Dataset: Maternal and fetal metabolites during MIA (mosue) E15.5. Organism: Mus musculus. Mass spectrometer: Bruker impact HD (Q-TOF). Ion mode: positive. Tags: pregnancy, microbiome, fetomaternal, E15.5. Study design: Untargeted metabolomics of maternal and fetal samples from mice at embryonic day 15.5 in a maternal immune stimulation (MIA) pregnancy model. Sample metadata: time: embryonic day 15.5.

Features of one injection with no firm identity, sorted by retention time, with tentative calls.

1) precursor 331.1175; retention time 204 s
107.049 / 13 <C7H7O+>, 145.065 / 8 <C10H9O+>, 149.060 / 14 <C9H9O2+>, 178.074 / 14, 193.159 / 7, 202.079 / 8, 207.082 / 9, 221.095 / 11 <C16H13O+>, 222.103 / 7, 223.075 / 6 <C15H11O2+>, 225.093 / 19, 229.077 / 7, 231.080 / 9 <C17H11O+>, 249.092 / 24, 250.088 / 10, 259.075 / 12 <C18H11O2+ loss of H8O4>, 267.103 / 37, 268.074 / 7, 268.103 / 17, 277.086 / 26 <C18H13O3+ loss of 3 H2O>, 278.084 / 10, 286.086 / 6, 295.095 / 100 <C18H15O4+ loss of 2 H2O>, 296.101 / 20, 310.139 / 6, 313.107 / 23 <C18H17O5+ loss of H2O>, 314.112 / 12, 329.133 / 8
C18H19O6+; most likely C18H18O6 as [M+H]+. No structure assigned.

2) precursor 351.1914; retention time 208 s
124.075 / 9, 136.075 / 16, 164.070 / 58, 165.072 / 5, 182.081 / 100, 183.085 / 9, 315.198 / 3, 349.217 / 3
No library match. Candidate ion formulas, none certain: C18H27N2O5+, score 0.26.

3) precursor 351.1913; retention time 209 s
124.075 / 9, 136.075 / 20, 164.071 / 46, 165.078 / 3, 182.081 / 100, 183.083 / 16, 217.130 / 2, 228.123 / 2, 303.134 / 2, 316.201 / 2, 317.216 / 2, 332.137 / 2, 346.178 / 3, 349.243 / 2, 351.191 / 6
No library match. Candidate ion formulas, none certain: C18H27N2O5+, score 0.53. The first would be C18H26N2O5 as [M+H]+. Under C18H27N2O5+: peaks explained: 182.081 C9H12NO3+, 164.071 C9H10NO2+, 136.075 C8H10NO+, 124.075 C7H10NO+.

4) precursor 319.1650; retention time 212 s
105.070 / 3, 134.060 / 18 <C8H8NO+>, 135.068 / 6, 148.076 / 66 <C9H10NO+>, 149.079 / 13, 166.087 / 100, 167.089 / 7, 176.069 / 9, 194.082 / 65 <C10H12NO3+>, 195.087 / 5, 199.117 / 4, 225.079 / 3, 231.151 / 5, 256.095 / 7 <C15H14NO3+ loss of C2H9NO>, 273.160 / 18 <C16H21N2O2+ loss of CH2O2>, 274.165 / 6, 278.122 / 4, 284.707 / 3, 291.166 / 11, 292.173 / 5, 299.193 / 4, 301.154 / 66 <C17H21N2O3+ loss of H2O>, 302.104 / 9, 302.152 / 12, 303.156 / 4, 317.113 / 6, 317.145 / 4, 319.164 / 74 <C17H23N2O4+ (precursor)>
Tentative composition C17H23N2O4+. The call may need more than this one scan.

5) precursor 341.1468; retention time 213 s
93.069 / 2 <C7H9+>, 119.089 / 3, 123.118 / 4, 130.999 / 2, 145.055 / 3, 145.123 / 3 <C8H17O2+>, 148.074 / 3, 159.124 / 2, 163.078 / 4, 168.050 / 3, 180.102 / 2 <C10H14NO2+>, 201.096 / 3, 203.072 / 2, 217.071 / 28 <C10H12NNaO3+•>, 218.075 / 3, 227.077 / 3, 234.060 / 3, 254.092 / 3 <C14H15NaO3+•>, 273.147 / 3 <C17H21O3+ loss of HN2NaO>, 278.079 / 4, 287.133 / 4, 294.172 / 3, 296.291 / 4, 301.102 / 3, 302.069 / 3, 320.176 / 3, 339.181 / 3, 341.146 / 100 <C17H22N2NaO4+ (precursor)>
Tentative composition C17H22N2NaO4+.

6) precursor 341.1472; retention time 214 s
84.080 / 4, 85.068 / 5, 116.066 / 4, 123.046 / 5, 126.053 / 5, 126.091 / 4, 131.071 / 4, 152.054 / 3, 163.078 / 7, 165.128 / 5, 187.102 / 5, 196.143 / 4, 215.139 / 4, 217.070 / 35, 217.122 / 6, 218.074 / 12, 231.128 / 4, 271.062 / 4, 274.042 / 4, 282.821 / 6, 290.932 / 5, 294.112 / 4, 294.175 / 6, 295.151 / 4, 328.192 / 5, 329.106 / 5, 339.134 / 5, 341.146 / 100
Composition C17H22N2NaO4+; not identified further. This ion alone may not settle the call.

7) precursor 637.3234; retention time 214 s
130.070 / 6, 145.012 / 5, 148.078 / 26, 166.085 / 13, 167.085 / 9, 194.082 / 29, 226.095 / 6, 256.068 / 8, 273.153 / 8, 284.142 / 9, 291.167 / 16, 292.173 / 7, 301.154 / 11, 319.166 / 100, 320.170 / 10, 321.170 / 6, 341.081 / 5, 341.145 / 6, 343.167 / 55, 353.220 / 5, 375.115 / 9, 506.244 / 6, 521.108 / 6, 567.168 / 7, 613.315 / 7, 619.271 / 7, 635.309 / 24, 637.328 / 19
Tentative composition C34H45N4O8+. This ion alone may not settle the call.

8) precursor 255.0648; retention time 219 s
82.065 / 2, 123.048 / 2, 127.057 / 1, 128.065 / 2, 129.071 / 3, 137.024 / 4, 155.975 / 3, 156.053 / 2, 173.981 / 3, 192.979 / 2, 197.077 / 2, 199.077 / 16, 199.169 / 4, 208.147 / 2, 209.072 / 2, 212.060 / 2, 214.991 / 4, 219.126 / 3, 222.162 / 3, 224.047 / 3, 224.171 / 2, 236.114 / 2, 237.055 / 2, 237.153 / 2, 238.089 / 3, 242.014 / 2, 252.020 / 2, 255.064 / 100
Tentative composition C15H11O4+.

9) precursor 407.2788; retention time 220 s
154.082 / 4, 157.100 / 4 <C12H13+>, 165.076 / 5 <C6H13O5+>, 170.108 / 5, 173.132 / 5 <C13H17+>, 183.116 / 4 <C14H15+>, 185.130 / 4, 187.149 / 7, 197.132 / 8 <C15H17+>, 199.153 / 4, 211.148 / 9 <C16H19+>, 225.164 / 4, 252.185 / 10, 253.194 / 18, 255.174 / 6, 270.197 / 22 <C19H26O+•>, 271.167 / 15, 271.210 / 11, 335.237 / 22 <C24H31O+ loss of H8O4>, 336.250 / 5, 353.247 / 100 <C24H33O2+ loss of 3 H2O>, 354.253 / 17, 371.257 / 95 <C24H35O3+ loss of 2 H2O>, 372.258 / 15, 389.275 / 18, 390.272 / 6, 405.226 / 5, 405.270 / 8
[M+H]+ of C24H38O5; a weak lead is 3-Dehydrocholic acid, CC(CCC(=O)O)C1CCC2C3C(O)CC4CC(=O)CCC4(C)C3CC(O)C12C or something close to it. Class: Steroids and steroid derivatives.
Chance of each structure for C24H38O5 [M+H]+: 3-Dehydrocholic acid, CC(CCC(=O)O)C1CCC2C3C(O)CC4CC(=O)CCC4(C)C3CC(O)C12C 0.12; not listed 0.88

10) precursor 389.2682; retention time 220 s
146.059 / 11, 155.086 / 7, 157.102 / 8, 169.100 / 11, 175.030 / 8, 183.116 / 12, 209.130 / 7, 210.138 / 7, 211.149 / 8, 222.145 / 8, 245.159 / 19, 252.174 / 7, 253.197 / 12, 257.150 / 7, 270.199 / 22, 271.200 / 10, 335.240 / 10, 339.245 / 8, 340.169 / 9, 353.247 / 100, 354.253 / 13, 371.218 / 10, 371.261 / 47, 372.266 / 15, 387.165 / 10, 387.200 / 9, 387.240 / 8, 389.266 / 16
C24H37O4+; most likely C24H36O4 as [M+H]+. No structure assigned.

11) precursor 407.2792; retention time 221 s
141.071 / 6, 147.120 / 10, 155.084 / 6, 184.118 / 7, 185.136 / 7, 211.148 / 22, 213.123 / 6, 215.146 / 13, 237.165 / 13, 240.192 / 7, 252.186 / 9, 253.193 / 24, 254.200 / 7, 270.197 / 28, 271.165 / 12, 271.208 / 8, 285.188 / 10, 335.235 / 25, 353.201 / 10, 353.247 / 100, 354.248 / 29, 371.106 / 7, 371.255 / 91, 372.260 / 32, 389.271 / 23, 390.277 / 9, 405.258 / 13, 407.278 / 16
C24H39O5+; most likely C24H38O5 as [M+H]+. No structure assigned.

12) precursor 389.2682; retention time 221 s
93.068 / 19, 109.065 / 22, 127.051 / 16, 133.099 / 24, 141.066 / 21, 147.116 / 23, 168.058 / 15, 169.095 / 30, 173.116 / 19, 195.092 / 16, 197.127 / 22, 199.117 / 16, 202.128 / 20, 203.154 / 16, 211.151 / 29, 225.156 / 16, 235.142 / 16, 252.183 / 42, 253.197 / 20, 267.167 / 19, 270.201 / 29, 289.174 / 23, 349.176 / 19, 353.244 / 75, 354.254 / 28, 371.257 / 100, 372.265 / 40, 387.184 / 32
C24H37O4+; most likely C24H36O4 as [M+H]+. No structure assigned. Much of the strong signal is not assigned to this ion.

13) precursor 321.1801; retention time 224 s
83.087 / 6, 108.080 / 11 <C7H10N+>, 126.090 / 16 <C7H12NO+>, 134.096 / 4 <C9H12N+>, 136.076 / 22 <C8H10NO+>, 137.080 / 4, 148.078 / 3, 150.091 / 31 <C9H12NO+>, 151.095 / 3, 166.084 / 6, 167.088 / 3, 168.102 / 49 <C9H14NO2+>, 169.107 / 11, 178.086 / 27 <C10H12NO2+>, 194.082 / 7, 196.096 / 32 <C10H14NO3+>, 273.156 / 4, 275.177 / 13, 285.172 / 3, 291.168 / 4, 293.183 / 19, 294.196 / 4, 301.154 / 3, 302.154 / 4, 303.170 / 59 <C17H23N2O3+ loss of H2O>, 304.176 / 9, 319.163 / 4, 321.181 / 100 <C17H25N2O4+ (precursor)>
C17H25N2O4+; most likely C17H24N2O4 as [M+H]+. No structure assigned.

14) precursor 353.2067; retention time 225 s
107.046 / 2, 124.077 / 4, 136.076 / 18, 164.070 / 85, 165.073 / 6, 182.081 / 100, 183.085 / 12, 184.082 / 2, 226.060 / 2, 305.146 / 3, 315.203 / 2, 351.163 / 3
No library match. Candidate ion formulas, none certain: C18H29N2O5+, score 0.39. Low-mass fragments fit 136.076 C8H10NO+.

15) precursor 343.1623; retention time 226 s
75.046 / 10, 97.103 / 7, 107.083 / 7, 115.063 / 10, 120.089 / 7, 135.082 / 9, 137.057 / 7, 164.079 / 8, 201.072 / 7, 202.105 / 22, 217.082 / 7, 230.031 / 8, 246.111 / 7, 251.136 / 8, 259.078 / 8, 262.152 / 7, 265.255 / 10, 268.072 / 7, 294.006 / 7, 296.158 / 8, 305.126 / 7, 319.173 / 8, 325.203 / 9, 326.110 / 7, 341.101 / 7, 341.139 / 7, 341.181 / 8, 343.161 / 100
Composition C17H24N2NaO4+; not identified further. This ion alone may not settle the call.

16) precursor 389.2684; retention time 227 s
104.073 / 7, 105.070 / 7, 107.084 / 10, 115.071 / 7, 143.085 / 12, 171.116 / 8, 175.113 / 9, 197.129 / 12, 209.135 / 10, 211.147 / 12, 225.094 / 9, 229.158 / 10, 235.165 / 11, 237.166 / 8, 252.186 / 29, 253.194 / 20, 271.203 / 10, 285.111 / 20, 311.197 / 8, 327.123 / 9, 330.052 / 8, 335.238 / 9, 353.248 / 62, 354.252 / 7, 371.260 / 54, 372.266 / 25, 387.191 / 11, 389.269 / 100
C24H37O4+; most likely C24H36O4 as [M+H]+. No structure assigned.

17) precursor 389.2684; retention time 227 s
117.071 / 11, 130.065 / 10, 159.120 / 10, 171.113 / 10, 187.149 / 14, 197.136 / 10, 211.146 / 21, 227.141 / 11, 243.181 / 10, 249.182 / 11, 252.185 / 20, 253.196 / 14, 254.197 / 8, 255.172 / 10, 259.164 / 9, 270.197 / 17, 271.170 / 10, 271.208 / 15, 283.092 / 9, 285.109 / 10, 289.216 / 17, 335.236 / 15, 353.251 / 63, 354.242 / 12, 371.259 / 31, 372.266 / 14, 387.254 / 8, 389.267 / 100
Composition C24H37O4+; not identified further.

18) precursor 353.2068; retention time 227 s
124.075 / 6 <C7H10NO+>, 126.092 / 6, 136.076 / 23 <C8H10NO+>, 164.070 / 69 <C9H10NO2+>, 165.075 / 7, 182.081 / 100 <C9H12NO3+>, 183.082 / 10, 184.083 / 3, 210.109 / 4, 280.004 / 2, 351.181 / 2
Tentative composition C18H29N2O5+.

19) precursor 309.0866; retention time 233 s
107.084 / 2, 135.077 / 2, 178.063 / 2, 180.083 / 8, 190.065 / 3 <C14H8N+>, 204.064 / 3 <C11H10NO3+>, 205.078 / 13, 206.056 / 3, 206.083 / 22 <C14H10N2+•>, 207.091 / 11 <C14H11N2+>, 216.065 / 5 <C12H10NO3+ loss of C5H3NO>, 217.076 / 5 <C15H9N2+ loss of C2H4O4>, 221.073 / 3, 233.074 / 2, 234.079 / 8, 235.086 / 3, 236.121 / 2, 263.081 / 61 <C16H11N2O2+ loss of CH2O2>, 264.086 / 20, 265.088 / 2, 274.091 / 5, 281.090 / 21, 282.100 / 4, 291.078 / 2, 291.195 / 5, 292.097 / 3, 307.211 / 3, 309.086 / 100 <C17H13N2O4+ (precursor)>
[M+H]+ of C17H12N2O4, probably Flazin, O=C(O)c1cc2c([nH]c3ccccc32)c(-c2ccc(CO)o2)n1. Class: Harmala alkaloids.
Chance of each structure for C17H12N2O4 [M+H]+: Flazin, O=C(O)c1cc2c([nH]c3ccccc32)c(-c2ccc(CO)o2)n1 0.79; not listed 0.21
